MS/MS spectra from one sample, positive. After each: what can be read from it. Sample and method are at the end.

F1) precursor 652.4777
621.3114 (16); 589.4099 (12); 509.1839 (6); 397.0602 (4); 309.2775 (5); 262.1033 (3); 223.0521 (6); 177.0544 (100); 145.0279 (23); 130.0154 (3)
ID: [M+NH4]+ of C37H62O8; a weak lead is COc1cc(C=CC(=O)OCCCCCCCCCCCCCCCCCCCCCCCC(=O)OCC(O)CO)ccc1O or something close to it. Retention 5.8 min.
Candidates for C37H62O8 [M+NH4]+, with the chance of each: COc1cc(C=CC(=O)OCCCCCCCCCCCCCCCCCCCCCCCC(=O)OCC(O)CO)ccc1O: 0.59 | other: 0.41

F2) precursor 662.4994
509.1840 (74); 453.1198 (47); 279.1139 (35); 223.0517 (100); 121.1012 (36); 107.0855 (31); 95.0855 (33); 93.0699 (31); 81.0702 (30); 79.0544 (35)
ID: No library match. Formula: undetermined. Small ions: 121.1012 C9H13+, 95.0855 C7H11+, 79.0544 C6H7+. Retention 5.9 min.

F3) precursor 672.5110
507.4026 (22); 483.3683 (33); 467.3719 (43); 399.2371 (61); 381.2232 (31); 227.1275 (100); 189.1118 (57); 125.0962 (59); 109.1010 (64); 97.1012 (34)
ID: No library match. Formula: undetermined. Small ions: 125.0962 C8H13O+, 109.1010 C8H13+, 97.1012 C7H13+. Retention 6.0 min.

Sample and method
Species: Cucumis melo
Acquired on: Q Exactive
Root section: inicio
Time: 5 days after seed treatment
Treatment: Bacillus subtilis tasA mutant
Extract: methanol
Material: radicle section (root)
Dataset: Roots metabolome analysis bacteria
Repository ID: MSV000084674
